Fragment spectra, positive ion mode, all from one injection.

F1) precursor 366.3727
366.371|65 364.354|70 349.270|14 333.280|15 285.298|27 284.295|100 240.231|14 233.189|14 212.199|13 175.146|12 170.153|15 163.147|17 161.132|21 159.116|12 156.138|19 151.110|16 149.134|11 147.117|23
Ion formula probably C24H48NO+. tR 373 s.

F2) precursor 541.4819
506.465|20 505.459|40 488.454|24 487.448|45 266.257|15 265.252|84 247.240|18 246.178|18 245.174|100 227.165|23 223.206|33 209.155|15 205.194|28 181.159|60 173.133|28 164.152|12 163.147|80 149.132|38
Ion formula probably C33H65O5+. Estimated probability 0.64. tR 374 s.
Fragment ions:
505.459 C33H61O3+ (2 H2O lost)
487.448 C33H59O2+ (3 H2O lost)
265.252 C18H33O+
245.174 C13H25O4+
227.165 C13H23O3+
223.206 C15H27O+
205.194 C15H25+
181.159 C12H21O+
173.133 C13H17+

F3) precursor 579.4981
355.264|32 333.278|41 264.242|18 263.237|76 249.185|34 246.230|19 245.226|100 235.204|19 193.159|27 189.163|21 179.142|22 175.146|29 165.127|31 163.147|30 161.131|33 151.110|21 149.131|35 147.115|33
[M+H]+ of C36H66O5; a weak lead is CCCCCCC(O)CC=CCCCCCCCC(=O)OC(CC=CCCCCCCCC(=O)O)CCCCCC or something close to it. Likely class: Fatty Acyls. Estimated probability 0.52. tR 376 s.
Candidates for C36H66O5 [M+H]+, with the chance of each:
CCCCCCC(O)CC=CCCCCCCCC(=O)OC(CC=CCCCCCCCC(=O)O)CCCCCC: 0.10
CCCCCCC(CC=CCCCCCCCC(=O)O)OC(CC=CCCCCCCCC(=O)O)CCCCCC: 0.07
CCCCCC=CCC(CCCCCCCCC(=O)O)OC(CC=CCCCCC)CCCCCCCCC(=O)O: 0.05
10-[(Z)-10-hydroxyoctadec-12-enoyl]oxyoctadec-12-enoic acid, CCCCCC=CCC(O)CCCCCCCCC(=O)OC(CC=CCCCCC)CCCCCCCCC(=O)O: 0.04
CCCCCC=CCCC(CCCCCCCC(=O)O)OC(CCC=CCCCCC)CCCCCCCC(=O)O: 0.03
not listed: 0.71
Fragment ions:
263.237 C18H31O+
249.185 C16H25O2+
245.226 C18H29+
235.204 C16H27O+
193.159 C13H21O+
189.163 C14H21+
179.142 C12H19O+
165.127 C11H17O+

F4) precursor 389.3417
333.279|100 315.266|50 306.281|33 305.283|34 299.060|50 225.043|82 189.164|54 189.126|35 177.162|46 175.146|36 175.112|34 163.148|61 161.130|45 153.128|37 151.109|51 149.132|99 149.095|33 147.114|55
Ion formula probably C26H45O2+. Some main peaks are unassigned, so the spectrum may be mixed. tR 376 s.

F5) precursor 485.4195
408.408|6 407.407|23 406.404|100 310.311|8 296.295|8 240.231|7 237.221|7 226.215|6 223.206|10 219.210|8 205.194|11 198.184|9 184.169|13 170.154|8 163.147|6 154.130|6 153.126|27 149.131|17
Ion formula probably C29H57O5+. A better scan would help confirm this. tR 379 s.

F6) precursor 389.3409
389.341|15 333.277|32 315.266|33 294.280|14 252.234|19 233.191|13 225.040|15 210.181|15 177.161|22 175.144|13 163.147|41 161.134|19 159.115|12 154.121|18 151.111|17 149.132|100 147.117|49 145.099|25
Ion formula probably C26H45O2+. tR 380 s.

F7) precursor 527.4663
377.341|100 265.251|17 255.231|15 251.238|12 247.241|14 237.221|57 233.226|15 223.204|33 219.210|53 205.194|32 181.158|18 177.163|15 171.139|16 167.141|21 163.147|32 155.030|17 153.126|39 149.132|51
Ion C32H63O5+, likely [M+H]+ of C32H62O5; structure open. Estimated probability 0.74. tR 390 s.
Fragment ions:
265.251 C18H33O+
255.231 C16H31O2+
251.238 C17H31O+
247.241 C18H31+
237.221 C16H29O+
233.226 C17H29+
219.210 C16H27+
205.194 C15H25+
181.158 C12H21O+

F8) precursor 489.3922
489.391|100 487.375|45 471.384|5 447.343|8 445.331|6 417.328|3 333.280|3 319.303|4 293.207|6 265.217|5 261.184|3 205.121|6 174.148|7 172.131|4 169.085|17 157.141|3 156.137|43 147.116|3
Ion formula probably C29H54NaO4+. This ion alone may not settle the call. tR 393 s.

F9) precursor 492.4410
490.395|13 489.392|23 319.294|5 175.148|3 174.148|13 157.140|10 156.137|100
A weak lead: Cer 31:3;O2, C31H57NO3, [M+H]+. Estimated probability 0.59. tR 398 s.
Fragment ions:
174.148 C9H20NO2+
156.137 C9H18NO+

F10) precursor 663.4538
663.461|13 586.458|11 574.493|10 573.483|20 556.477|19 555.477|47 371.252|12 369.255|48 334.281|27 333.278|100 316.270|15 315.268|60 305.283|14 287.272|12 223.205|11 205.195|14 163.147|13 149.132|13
Not annotated. tR 402 s.

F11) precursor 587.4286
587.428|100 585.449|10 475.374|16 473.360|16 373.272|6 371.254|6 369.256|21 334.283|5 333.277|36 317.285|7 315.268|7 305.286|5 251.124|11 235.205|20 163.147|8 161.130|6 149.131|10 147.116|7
Unknown. tR 403 s.

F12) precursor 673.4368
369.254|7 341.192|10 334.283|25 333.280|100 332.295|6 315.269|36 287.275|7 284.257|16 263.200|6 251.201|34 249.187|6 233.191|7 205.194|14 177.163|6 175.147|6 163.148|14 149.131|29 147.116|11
No annotation. tR 404 s.

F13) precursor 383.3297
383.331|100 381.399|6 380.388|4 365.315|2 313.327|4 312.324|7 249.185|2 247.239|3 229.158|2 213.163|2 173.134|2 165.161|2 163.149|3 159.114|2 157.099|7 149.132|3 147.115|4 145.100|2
Ion formula probably C27H43O+. A better scan would help confirm this. tR 404 s.

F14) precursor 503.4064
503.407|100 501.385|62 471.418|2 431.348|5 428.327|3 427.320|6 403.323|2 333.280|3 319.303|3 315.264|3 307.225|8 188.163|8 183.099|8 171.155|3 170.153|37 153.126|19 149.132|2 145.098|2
Ion formula probably C30H56NaO4+. This ion alone may not settle the call. tR 408 s.

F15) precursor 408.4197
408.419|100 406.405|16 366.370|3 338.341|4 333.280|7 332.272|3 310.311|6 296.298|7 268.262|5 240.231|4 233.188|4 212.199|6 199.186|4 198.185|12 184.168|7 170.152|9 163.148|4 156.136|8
Ion formula probably C27H54NO+. A better scan would help confirm this. tR 410 s.

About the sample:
Mass spectrometer: maXis
Study design: Synthetic mixtures of acyl esters were made by esterification with fatty acids of different chain lengths and analysed by LC-MS/MS to create reference MS/MS spectra. These spectra support reverse metabolomics searches of public data. No biological comparison is designed.
Sample metadata: method: LC-MS/MS, maXis Q-ToF, positive mode; material: synthetic acyl ester mixture with fatty acid C22:2; run type: standard
Study: Synthetic mixtures of acyl esters
Keywords: acyl esters, lipid
